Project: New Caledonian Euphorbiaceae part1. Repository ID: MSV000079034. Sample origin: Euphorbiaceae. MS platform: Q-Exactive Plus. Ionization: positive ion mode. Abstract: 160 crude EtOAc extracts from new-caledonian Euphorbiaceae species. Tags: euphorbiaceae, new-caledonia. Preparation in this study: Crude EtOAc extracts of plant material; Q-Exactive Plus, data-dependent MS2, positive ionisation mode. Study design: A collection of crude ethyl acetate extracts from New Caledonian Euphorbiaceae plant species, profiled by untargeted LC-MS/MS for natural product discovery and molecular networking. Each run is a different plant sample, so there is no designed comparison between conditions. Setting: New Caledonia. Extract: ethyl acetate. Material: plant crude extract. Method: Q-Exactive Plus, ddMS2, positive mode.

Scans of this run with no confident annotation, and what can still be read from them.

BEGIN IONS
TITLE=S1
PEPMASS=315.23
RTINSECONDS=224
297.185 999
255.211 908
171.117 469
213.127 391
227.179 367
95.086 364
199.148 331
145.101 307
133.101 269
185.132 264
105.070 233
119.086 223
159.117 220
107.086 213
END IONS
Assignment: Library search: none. No confident formula. Low-mass fragments fit 119.086 C9H11+, 107.086 C8H11+, 105.070 C8H9+, 95.086 C7H11+.

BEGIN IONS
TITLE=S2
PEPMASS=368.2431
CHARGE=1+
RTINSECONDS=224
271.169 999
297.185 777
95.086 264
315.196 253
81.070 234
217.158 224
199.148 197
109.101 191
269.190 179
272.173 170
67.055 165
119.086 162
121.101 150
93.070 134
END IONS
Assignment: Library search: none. No confident formula. Low-mass fragments fit 119.086 C9H11+, 109.101 C8H13+, 95.086 C7H11+, 93.070 C7H9+, 81.070 C6H9+, 67.055 C5H7+.

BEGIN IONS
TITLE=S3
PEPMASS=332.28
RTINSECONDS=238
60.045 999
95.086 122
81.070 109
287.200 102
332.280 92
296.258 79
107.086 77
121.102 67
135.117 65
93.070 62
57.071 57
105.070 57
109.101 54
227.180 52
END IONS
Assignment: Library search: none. No confident formula. Low-mass fragments fit 109.101 C8H13+, 107.086 C8H11+, 105.070 C8H9+, 95.086 C7H11+, 93.070 C7H9+, 81.070 C6H9+, 60.045 C2H6NO+, 57.071 C4H9+.

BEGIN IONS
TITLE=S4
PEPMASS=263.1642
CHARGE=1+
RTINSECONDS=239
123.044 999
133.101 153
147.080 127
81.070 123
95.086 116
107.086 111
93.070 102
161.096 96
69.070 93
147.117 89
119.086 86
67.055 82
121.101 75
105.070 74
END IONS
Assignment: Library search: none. No confident formula. Low-mass fragments fit 119.086 C9H11+, 107.086 C8H11+, 105.070 C8H9+, 95.086 C7H11+, 93.070 C7H9+, 81.070 C6H9+, 69.070 C5H9+, 67.055 C5H7+.

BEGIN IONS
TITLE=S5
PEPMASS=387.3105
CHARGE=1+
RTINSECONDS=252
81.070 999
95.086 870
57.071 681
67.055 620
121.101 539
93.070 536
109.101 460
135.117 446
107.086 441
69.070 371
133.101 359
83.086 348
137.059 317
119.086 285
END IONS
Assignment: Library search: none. No confident formula. Low-mass fragments fit 109.101 C8H13+, 107.086 C8H11+, 95.086 C7H11+, 93.070 C7H9+, 81.070 C6H9+, 69.070 C5H9+, 67.055 C5H7+, 57.071 C4H9+.

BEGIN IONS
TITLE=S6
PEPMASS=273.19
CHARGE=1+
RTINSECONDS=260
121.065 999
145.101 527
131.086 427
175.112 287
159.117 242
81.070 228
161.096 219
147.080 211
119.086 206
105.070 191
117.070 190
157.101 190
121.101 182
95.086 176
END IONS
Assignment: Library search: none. No confident formula. Low-mass fragments fit 95.086 C7H11+, 81.070 C6H9+.

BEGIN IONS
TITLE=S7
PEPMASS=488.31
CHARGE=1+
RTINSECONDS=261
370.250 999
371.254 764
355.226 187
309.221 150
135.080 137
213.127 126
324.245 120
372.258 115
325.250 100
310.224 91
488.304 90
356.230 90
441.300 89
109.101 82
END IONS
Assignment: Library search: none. No confident formula. Low-mass fragments fit 109.101 C8H13+.

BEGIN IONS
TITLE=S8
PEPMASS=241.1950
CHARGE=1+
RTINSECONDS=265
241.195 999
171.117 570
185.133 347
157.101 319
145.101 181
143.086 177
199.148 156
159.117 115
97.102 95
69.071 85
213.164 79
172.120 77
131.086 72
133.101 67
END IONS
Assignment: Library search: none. No confident formula. Low-mass fragments fit 157.101 C12H13+, 143.086 C11H11+, 131.086 C10H11+, 97.102 C7H13+, 69.071 C5H9+.

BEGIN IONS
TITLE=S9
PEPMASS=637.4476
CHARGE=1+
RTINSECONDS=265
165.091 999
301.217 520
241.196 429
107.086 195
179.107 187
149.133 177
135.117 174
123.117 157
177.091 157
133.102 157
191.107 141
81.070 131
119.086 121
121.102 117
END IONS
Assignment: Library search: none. No confident formula. Low-mass fragments fit 149.133 C11H17+, 119.086 C9H11+, 107.086 C8H11+, 81.070 C6H9+.

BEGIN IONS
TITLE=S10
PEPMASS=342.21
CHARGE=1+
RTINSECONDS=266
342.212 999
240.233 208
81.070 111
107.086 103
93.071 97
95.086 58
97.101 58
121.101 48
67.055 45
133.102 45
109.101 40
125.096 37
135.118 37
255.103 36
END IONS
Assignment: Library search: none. No confident formula. Low-mass fragments fit 109.101 C8H13+, 107.086 C8H11+, 97.101 C7H13+, 95.086 C7H11+, 93.071 C7H9+, 81.070 C6H9+, 67.055 C5H7+.

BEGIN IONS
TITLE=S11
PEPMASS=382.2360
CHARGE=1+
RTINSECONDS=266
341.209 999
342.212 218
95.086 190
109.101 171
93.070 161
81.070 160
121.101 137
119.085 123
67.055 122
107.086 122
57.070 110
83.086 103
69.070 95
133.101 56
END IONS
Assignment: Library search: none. No confident formula. Low-mass fragments fit 109.101 C8H13+, 107.086 C8H11+, 95.086 C7H11+, 93.070 C7H9+, 83.086 C6H11+, 81.070 C6H9+, 67.055 C5H7+, 57.070 C4H9+.

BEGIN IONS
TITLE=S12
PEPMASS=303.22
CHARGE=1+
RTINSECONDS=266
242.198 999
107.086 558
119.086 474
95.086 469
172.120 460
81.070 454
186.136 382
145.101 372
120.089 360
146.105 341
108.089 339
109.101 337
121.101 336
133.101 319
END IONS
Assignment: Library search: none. No confident formula. Low-mass fragments fit 109.101 C8H13+, 95.086 C7H11+, 81.070 C6H9+.

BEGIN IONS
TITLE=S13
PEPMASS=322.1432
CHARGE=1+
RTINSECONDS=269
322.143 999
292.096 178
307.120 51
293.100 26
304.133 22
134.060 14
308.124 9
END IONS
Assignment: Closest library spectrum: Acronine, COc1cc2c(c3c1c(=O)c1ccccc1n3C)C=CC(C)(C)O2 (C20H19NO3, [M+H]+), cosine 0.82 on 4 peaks; too weak to name it. No confident formula.

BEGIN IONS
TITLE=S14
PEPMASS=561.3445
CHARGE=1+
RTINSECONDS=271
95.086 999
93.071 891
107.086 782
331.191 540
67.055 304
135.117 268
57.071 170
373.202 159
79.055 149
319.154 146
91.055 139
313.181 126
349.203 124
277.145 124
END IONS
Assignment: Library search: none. No confident formula. Low-mass fragments fit 107.086 C8H11+, 95.086 C7H11+, 93.071 C7H9+, 91.055 C7H7+, 79.055 C6H7+, 67.055 C5H7+, 57.071 C4H9+.

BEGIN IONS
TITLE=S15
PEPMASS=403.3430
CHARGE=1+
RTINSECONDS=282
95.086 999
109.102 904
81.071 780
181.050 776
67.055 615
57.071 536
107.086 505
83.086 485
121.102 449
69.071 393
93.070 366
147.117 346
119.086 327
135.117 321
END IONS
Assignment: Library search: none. No confident formula. Low-mass fragments fit 109.102 C8H13+, 107.086 C8H11+, 95.086 C7H11+, 83.086 C6H11+, 81.071 C6H9+, 69.071 C5H9+, 67.055 C5H7+, 57.071 C4H9+.

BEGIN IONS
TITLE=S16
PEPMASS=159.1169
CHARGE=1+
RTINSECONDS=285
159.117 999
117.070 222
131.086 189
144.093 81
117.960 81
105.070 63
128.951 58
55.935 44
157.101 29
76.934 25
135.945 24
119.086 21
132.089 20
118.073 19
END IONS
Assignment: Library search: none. No confident formula. Low-mass fragments fit 131.086 C10H11+, 119.086 C9H11+, 117.070 C9H9+, 105.070 C8H9+.

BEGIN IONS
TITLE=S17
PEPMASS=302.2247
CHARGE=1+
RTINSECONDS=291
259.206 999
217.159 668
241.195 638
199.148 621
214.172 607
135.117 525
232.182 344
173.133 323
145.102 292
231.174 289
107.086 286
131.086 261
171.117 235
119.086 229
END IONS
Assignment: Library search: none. No confident formula. Low-mass fragments fit 173.133 C13H17+, 131.086 C10H11+, 119.086 C9H11+, 107.086 C8H11+.

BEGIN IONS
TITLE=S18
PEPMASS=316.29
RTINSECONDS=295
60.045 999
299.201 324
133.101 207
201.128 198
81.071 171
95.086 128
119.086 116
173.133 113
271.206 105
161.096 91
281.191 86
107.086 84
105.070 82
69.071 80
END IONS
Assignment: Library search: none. No confident formula. Low-mass fragments fit 107.086 C8H11+, 105.070 C8H9+, 95.086 C7H11+, 81.071 C6H9+, 69.071 C5H9+, 60.045 C2H6NO+.

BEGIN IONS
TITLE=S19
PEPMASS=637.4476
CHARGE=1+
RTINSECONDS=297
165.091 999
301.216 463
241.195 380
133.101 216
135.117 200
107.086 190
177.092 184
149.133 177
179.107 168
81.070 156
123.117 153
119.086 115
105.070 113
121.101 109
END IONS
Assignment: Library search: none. No confident formula. Low-mass fragments fit 149.133 C11H17+, 119.086 C9H11+, 107.086 C8H11+, 105.070 C8H9+, 81.070 C6H9+.

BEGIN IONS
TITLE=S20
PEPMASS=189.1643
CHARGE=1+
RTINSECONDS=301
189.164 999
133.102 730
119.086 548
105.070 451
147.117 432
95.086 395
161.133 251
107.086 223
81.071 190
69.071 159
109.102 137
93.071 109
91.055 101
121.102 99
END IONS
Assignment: Possibly a dimer of the ion at 95.086. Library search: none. No confident formula. Low-mass fragments fit 161.133 C12H17+, 119.086 C9H11+, 109.102 C8H13+, 107.086 C8H11+, 105.070 C8H9+, 95.086 C7H11+, 81.071 C6H9+, 69.071 C5H9+.

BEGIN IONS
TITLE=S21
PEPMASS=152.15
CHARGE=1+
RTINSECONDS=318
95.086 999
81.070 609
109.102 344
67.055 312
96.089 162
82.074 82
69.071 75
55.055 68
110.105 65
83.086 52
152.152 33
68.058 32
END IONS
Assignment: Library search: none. No confident formula.

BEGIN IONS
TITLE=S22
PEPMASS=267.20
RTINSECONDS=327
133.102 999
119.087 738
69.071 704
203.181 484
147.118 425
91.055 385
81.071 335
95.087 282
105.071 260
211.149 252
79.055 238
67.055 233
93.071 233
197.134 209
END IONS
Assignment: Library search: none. No confident formula. Low-mass fragments fit 67.055 C5H7+.

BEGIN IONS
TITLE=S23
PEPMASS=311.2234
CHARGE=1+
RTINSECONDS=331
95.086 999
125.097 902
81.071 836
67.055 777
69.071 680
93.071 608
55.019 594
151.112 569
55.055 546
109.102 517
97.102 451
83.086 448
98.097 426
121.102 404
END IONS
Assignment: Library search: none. No confident formula. Low-mass fragments fit 109.102 C8H13+, 95.086 C7H11+, 93.071 C7H9+, 81.071 C6H9+, 69.071 C5H9+, 67.055 C5H7+, 55.055 C4H7+, 55.019 C3H3O+.

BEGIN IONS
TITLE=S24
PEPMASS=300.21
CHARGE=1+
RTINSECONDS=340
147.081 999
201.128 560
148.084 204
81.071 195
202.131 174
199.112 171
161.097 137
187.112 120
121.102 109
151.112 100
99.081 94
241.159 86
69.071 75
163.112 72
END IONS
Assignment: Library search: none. No confident formula. Low-mass fragments fit 81.071 C6H9+, 69.071 C5H9+.

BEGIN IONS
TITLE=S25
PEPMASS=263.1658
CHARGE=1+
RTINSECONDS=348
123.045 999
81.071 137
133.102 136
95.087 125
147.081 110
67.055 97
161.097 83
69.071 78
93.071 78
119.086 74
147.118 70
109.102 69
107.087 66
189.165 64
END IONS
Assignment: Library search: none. No confident formula. Low-mass fragments fit 119.086 C9H11+, 109.102 C8H13+, 107.087 C8H11+, 95.087 C7H11+, 93.071 C7H9+, 81.071 C6H9+, 69.071 C5H9+, 67.055 C5H7+.

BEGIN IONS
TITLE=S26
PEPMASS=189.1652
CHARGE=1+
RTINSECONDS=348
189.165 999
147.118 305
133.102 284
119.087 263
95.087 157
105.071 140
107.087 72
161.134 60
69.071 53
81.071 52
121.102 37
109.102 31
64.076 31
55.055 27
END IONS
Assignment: Possibly a dimer of the ion at 95.087. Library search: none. No confident formula. Low-mass fragments fit 161.134 C12H17+, 119.087 C9H11+, 109.102 C8H13+, 107.087 C8H11+, 105.071 C8H9+, 95.087 C7H11+, 81.071 C6H9+, 69.071 C5H9+.

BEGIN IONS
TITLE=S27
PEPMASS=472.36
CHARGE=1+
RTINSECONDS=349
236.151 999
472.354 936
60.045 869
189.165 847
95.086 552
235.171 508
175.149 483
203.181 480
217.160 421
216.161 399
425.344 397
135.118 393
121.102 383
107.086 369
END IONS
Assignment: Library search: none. No confident formula. Low-mass fragments fit 107.086 C8H11+, 95.086 C7H11+, 60.045 C2H6NO+.

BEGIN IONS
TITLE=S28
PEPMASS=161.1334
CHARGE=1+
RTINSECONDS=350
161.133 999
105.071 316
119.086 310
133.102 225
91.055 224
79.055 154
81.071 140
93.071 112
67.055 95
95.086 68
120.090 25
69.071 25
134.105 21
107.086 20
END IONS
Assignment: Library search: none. No confident formula. Low-mass fragments fit 119.086 C9H11+, 105.071 C8H9+, 95.086 C7H11+, 93.071 C7H9+, 91.055 C7H7+, 81.071 C6H9+, 79.055 C6H7+, 67.055 C5H7+.

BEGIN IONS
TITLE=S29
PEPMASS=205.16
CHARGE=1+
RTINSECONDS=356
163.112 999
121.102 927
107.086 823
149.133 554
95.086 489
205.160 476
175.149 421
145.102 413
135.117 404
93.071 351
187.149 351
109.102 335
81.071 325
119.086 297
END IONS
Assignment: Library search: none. No confident formula. Low-mass fragments fit 149.133 C11H17+, 119.086 C9H11+, 109.102 C8H13+, 107.086 C8H11+, 95.086 C7H11+, 93.071 C7H9+, 81.071 C6H9+.
